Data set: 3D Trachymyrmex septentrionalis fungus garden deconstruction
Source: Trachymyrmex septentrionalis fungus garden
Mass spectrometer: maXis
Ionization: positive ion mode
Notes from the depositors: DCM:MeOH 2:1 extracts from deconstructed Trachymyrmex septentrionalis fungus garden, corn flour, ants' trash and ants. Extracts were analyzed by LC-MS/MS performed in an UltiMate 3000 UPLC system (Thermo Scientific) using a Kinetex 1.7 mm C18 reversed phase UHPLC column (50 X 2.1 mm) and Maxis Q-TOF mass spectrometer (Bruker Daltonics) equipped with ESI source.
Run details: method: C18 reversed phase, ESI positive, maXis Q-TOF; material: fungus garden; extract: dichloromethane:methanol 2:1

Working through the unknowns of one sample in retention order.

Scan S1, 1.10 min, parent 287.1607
MZ=98.0630|INT=4
MZ=98.0990|INT=11
MZ=113.0884|INT=4
MZ=117.0745|INT=4
MZ=127.1083|INT=4
MZ=130.0892|INT=5
MZ=137.0766|INT=5
MZ=140.0355|INT=6 <C6H6NO3+>
MZ=144.1024|INT=100 <C7H14NO2+>
MZ=145.1035|INT=8
MZ=173.0931|INT=6 <C7H13N2O3+>
MZ=186.1426|INT=4
MZ=195.1133|INT=6 <C10H15N2O2+ loss of C3H8O3>
MZ=267.1089|INT=5
ID: Best ion formula, uncertain: C13H23N2O5+.

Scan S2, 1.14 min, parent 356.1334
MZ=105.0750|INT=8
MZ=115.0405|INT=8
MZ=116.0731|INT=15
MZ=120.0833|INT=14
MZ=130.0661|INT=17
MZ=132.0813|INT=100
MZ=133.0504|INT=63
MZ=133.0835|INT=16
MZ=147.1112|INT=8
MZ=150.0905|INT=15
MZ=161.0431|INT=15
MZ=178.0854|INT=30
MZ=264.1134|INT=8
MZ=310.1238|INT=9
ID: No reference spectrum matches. Formula: undetermined. Small ions: 132.0813 C9H10N+, 130.0661 C9H8N+. Possible markers: 130.0661 (indole methylene).

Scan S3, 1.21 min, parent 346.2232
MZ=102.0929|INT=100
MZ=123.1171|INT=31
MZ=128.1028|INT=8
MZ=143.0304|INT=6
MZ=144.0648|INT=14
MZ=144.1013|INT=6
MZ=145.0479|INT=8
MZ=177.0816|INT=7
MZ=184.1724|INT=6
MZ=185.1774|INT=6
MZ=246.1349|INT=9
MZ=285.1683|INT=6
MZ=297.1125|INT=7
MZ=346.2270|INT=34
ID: Best ion formula, uncertain: C17H32NO6+. A better scan would help confirm this. Some main peaks are unassigned, so the spectrum may be mixed.

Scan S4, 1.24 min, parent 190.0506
MZ=105.0369|INT=2
MZ=116.0533|INT=15
MZ=124.0514|INT=3
MZ=132.0783|INT=2
MZ=134.0601|INT=7 <C8H8NO+ loss of C2O2>
MZ=135.0638|INT=2
MZ=144.0467|INT=11
MZ=162.0563|INT=100 <C9H8NO2+ loss of CO>
MZ=162.1118|INT=2
MZ=163.0601|INT=12
MZ=190.0500|INT=4 <C10H8NO3+ (precursor)>
ID: [M+H]+ of C10H7NO3; best candidate, uncertain: Kynurenic acid, O=C(O)c1cc(=O)c2ccccc2[nH]1. A better scan would help confirm this.
Possible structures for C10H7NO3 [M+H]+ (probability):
Kynurenic acid, O=C(O)c1cc(=O)c2ccccc2[nH]1, p=0.61
8-hydroxy-2-quinolinecarboxylic acid, O=C(O)c1ccc2cccc(O)c2n1, p=0.04
none of these, p=0.35

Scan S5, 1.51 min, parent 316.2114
MZ=99.0488|INT=14
MZ=102.0930|INT=20
MZ=115.0403|INT=22 <C5H7O3+>
MZ=116.1084|INT=7 <C6H14NO+>
MZ=123.1196|INT=14
MZ=159.0663|INT=41 <C7H11O4+>
MZ=160.0693|INT=7
MZ=173.1279|INT=12
MZ=176.0917|INT=16 <C7H14NO4+>
MZ=216.1232|INT=100 <C10H18NO4+>
MZ=217.1290|INT=9
MZ=260.0614|INT=8
MZ=262.0602|INT=8
MZ=316.2079|INT=26
ID: [M+H]+ of C16H29NO5; best candidate, uncertain: COC(=O)CCC(=O)OCCN1C(C)(C)CC(O)CC1(C)C.
Possible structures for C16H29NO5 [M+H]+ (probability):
COC(=O)CCC(=O)OCCN1C(C)(C)CC(O)CC1(C)C, p=0.59
none of these, p=0.41

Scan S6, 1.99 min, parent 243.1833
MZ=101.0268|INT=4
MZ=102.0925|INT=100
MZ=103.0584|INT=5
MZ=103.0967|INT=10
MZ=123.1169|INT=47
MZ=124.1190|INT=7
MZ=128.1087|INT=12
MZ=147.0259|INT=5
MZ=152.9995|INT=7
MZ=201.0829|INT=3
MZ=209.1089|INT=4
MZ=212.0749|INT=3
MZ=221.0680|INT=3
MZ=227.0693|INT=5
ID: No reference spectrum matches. Formula: undetermined. Small ions: 123.1169 C9H15+, 102.0925 C5H12NO+.

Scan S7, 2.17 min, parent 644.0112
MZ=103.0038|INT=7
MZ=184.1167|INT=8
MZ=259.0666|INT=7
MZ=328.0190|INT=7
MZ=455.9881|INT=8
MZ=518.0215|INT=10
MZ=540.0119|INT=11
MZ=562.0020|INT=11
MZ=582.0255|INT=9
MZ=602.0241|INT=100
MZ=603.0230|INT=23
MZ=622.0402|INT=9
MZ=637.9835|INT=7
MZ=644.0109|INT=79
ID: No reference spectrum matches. Formula: undetermined. Small ions: 103.0038 C3H3O4+.

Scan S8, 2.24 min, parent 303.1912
MZ=98.0994|INT=9
MZ=107.0838|INT=5
MZ=144.1032|INT=100 <C7H14NO2+>
MZ=145.1073|INT=8
MZ=151.0832|INT=7
MZ=158.1192|INT=10 <C8H16NO2+>
MZ=159.1255|INT=5
MZ=188.0698|INT=13
MZ=207.0889|INT=6
MZ=214.1935|INT=6
MZ=224.0885|INT=5
MZ=237.0719|INT=5
MZ=283.1534|INT=5
MZ=287.1437|INT=6
ID: C14H27N2O5+; most likely C14H26N2O5 as [M+H]+. No structure assigned. Likely class: Carboxylic acids and derivatives. A better scan would help confirm this.

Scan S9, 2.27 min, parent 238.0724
MZ=110.0730|INT=4
MZ=116.0741|INT=4
MZ=123.0482|INT=8
MZ=149.0254|INT=16
MZ=150.0313|INT=3
MZ=151.0428|INT=6
MZ=163.0253|INT=5
MZ=163.0423|INT=5
MZ=164.0336|INT=14
MZ=175.0391|INT=4 <C10H7O3+ loss of CH5NO2>
MZ=192.0659|INT=100 <C10H10NO3+ loss of CH2O2>
MZ=193.0694|INT=8
MZ=194.0724|INT=5
MZ=219.1384|INT=4
ID: C11H12NO5+; most likely C11H11NO5 as [M+H]+. No structure assigned. A better scan would help confirm this.

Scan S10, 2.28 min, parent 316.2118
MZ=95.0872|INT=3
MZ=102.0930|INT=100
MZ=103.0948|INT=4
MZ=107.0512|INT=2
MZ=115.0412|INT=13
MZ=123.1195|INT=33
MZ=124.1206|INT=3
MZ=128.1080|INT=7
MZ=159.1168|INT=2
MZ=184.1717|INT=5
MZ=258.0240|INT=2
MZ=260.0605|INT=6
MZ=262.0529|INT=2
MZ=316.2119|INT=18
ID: Ion formula C16H30NO5+; adduct and structure open. A better scan would help confirm this. Some main peaks are unassigned, so the spectrum may be mixed.

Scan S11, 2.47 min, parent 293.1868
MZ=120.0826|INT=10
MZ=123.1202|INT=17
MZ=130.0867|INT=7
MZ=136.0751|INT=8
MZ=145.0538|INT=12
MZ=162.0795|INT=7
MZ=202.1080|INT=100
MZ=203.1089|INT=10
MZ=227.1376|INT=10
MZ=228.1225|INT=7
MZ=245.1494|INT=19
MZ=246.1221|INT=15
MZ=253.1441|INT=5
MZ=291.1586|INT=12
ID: Best ion formula, uncertain: C16H25N2O3+. A better scan would help confirm this. Some main peaks are unassigned, so the spectrum may be mixed.

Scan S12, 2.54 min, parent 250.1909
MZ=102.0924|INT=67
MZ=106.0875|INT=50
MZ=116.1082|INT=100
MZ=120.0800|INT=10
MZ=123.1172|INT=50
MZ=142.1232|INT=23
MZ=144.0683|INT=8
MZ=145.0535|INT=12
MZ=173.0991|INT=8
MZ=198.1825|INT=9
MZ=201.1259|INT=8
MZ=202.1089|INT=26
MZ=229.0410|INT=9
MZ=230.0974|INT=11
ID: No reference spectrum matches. Formula: undetermined. Small ions: 123.1172 C9H15+, 116.1082 C6H14NO+, 102.0924 C5H12NO+.

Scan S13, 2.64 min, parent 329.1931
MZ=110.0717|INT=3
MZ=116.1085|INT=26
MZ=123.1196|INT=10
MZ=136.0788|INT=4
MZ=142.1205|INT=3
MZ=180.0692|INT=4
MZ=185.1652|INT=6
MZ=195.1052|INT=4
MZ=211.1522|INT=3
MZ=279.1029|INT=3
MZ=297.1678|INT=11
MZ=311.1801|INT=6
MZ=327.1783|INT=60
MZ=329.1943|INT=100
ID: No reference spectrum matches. Formula: undetermined. Neutral losses: CH4O to 297.1678. Small ions: 116.1085 C6H14NO+.

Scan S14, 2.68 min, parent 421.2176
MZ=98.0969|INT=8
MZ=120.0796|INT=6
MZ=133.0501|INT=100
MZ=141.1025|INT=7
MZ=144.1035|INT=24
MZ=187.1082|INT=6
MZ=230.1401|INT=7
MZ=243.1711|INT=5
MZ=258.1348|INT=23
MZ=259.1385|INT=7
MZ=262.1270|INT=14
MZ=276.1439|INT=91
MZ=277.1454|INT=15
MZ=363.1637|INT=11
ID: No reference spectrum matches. Formula: undetermined. Small ions: 144.1035 C7H14NO2+, 98.0969 C6H12N+.

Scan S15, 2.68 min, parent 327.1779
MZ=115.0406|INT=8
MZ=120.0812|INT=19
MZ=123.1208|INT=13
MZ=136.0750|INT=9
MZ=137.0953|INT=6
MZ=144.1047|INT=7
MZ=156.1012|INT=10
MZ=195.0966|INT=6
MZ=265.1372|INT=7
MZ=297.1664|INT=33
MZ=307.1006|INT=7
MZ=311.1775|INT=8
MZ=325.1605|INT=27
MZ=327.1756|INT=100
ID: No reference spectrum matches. Formula: undetermined. Small ions: 120.0812 C8H10N+. Possible markers: 120.0812 (phenylalanine immonium).

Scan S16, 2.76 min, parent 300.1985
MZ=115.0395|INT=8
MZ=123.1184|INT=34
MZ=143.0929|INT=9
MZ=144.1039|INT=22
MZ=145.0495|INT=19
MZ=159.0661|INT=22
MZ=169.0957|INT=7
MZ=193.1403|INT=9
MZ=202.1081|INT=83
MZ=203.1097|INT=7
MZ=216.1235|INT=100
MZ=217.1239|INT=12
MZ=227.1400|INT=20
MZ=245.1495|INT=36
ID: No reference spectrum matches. Formula: undetermined.

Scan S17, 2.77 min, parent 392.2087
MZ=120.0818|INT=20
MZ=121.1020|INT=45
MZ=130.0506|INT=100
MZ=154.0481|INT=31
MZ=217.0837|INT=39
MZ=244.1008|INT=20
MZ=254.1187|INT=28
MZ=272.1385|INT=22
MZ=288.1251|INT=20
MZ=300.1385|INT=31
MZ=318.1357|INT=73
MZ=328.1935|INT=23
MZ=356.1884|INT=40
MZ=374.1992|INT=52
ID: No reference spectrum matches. Formula candidates: C20H31N3O3P+, score 0.71. Top candidate: [M+H]+ of C20H30N3O3P. If C20H31N3O3P+: assigned ions: 121.1020 C9H13+, 120.0818 C8H10N+. Neutral losses: H2O to 374.1992, 2 H2O to 356.1884, CH2O2 + H2O to 328.1935.

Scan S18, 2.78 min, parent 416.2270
MZ=102.0912|INT=5 <C5H12NO+>
MZ=123.1189|INT=20
MZ=129.1036|INT=6
MZ=133.0476|INT=6
MZ=140.0729|INT=6
MZ=145.0493|INT=24 <C6H9O4+>
MZ=159.0658|INT=35 <C7H11O4+>
MZ=202.1077|INT=73 <C9H16NO4+>
MZ=203.1121|INT=9
MZ=216.1232|INT=100 <C10H18NO4+>
MZ=217.1271|INT=7
MZ=242.1376|INT=15
MZ=285.0786|INT=6
MZ=416.2276|INT=12 <C20H34NO8+ (precursor)>
ID: C20H34NO8+; most likely C20H33NO8 as [M+H]+. No structure assigned. A better scan would help confirm this.
Possible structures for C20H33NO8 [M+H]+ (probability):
COC(=O)CCC(=O)OCCN1C(C)(C)CC(OC(=O)CCC(=O)O)CC1(C)C (in silico), p=0.16
none of these, p=0.84

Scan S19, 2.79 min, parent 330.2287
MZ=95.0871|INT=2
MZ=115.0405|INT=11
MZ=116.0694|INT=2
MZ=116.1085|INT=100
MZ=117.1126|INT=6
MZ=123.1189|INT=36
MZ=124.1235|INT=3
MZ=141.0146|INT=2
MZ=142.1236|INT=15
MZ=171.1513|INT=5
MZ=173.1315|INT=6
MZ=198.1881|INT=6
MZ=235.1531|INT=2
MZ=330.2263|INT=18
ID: Best ion formula, uncertain: C17H32NO5+. A better scan would help confirm this. Some main peaks are unassigned, so the spectrum may be mixed.

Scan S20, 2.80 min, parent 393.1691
MZ=110.0730|INT=14
MZ=120.9988|INT=12
MZ=129.1034|INT=18 <C6H13N2O+>
MZ=130.0498|INT=100 <C5H8NO3+>
MZ=136.0764|INT=23 <C8H10NO+>
MZ=138.0225|INT=12 <C3H8NO3S+>
MZ=154.0521|INT=24 <C10H6N2+•>
MZ=155.0542|INT=10
MZ=171.0777|INT=16 <C7H11N2O3+>
MZ=185.1668|INT=10
MZ=199.0735|INT=17
MZ=217.0833|INT=35 <C8H13N2O5+>
MZ=220.0968|INT=14
MZ=267.0649|INT=14 <C8H15N2O6S+>
ID: C16H29N2O7S+; most likely C16H28N2O7S as [M+H]+. No structure assigned. A better scan would help confirm this.

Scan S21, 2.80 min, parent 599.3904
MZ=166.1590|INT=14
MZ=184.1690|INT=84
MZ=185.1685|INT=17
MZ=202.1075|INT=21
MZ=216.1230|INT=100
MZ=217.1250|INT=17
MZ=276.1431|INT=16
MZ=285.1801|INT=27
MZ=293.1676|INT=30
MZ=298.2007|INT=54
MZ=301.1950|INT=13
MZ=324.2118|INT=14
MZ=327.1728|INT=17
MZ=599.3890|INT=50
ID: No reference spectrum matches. Formula: undetermined. Small ions: 166.1590 C11H20N+.

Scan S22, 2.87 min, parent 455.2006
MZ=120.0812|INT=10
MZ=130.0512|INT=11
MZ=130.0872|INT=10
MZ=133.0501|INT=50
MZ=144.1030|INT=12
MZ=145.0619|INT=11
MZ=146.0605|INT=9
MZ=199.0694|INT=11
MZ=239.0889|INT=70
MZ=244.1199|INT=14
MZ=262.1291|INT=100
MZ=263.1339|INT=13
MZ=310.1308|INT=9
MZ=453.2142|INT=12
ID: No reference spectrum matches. Formula: undetermined. Small ions: 144.1030 C7H14NO2+, 130.0872 C6H12NO2+, 130.0512 C5H8NO3+, 120.0812 C8H10N+.

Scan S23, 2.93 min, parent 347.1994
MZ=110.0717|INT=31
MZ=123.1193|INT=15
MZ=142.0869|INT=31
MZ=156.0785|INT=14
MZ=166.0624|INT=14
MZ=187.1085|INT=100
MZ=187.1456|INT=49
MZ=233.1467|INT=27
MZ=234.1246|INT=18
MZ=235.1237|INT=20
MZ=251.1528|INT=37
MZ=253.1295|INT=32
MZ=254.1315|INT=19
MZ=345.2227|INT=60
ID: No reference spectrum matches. Formula: undetermined.

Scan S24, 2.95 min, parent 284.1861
MZ=102.0935|INT=4
MZ=123.1173|INT=15 <C9H15+>
MZ=129.1034|INT=2
MZ=144.0659|INT=2
MZ=145.0498|INT=23 <C6H9O4+>
MZ=149.1222|INT=2
MZ=162.0748|INT=4
MZ=183.1129|INT=2
MZ=202.1072|INT=100 <C9H16NO4+ loss of C6H10>
MZ=203.1090|INT=12
MZ=204.1130|INT=2
MZ=228.1236|INT=5 <C11H18NO4+ loss of C4H8>
MZ=243.1476|INT=6
MZ=284.1864|INT=6 <C15H26NO4+ (precursor)>
ID: Best ion formula, uncertain: C15H26NO4+. A better scan would help confirm this.

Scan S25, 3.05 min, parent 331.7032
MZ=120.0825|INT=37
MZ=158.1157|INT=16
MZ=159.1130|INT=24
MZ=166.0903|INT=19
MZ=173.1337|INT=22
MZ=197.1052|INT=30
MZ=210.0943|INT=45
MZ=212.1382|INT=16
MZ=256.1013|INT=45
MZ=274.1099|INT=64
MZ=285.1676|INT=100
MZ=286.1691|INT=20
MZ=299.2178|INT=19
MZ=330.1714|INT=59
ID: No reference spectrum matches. Formula: undetermined.

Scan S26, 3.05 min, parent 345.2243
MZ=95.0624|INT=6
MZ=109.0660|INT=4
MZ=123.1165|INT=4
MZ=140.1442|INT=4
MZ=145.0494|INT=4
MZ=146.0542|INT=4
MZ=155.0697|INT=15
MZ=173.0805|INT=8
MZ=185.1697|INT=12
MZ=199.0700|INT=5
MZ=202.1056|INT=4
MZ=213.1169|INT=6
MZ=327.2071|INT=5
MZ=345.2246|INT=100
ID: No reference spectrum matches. Formula: undetermined. Small ions: 140.1442 C9H18N+, 109.0660 C7H9O+.

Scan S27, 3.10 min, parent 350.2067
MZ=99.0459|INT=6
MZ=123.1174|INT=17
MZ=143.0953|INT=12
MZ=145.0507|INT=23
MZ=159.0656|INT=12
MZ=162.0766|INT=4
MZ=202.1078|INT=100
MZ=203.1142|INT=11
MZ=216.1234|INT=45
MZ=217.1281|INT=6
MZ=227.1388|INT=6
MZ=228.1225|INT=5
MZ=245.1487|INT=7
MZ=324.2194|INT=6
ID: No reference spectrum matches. Formula candidates: C18H28N3O4+, score 0.47. Small ions: 123.1174 C9H15+.

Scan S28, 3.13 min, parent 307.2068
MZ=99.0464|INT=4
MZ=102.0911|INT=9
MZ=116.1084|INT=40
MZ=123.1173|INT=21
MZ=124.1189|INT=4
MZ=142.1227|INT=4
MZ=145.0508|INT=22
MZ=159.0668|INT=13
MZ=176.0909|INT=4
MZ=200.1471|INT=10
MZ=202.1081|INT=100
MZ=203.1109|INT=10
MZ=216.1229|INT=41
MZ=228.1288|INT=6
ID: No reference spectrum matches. Formula: undetermined. Small ions: 123.1173 C9H15+, 116.1084 C6H14NO+.

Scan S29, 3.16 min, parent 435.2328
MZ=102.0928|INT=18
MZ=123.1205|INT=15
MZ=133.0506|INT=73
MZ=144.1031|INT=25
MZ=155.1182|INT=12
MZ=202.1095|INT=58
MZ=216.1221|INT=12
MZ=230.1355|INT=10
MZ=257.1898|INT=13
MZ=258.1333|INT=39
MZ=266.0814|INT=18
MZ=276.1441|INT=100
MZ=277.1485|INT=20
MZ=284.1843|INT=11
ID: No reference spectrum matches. Formula: undetermined. Small ions: 144.1031 C7H14NO2+.
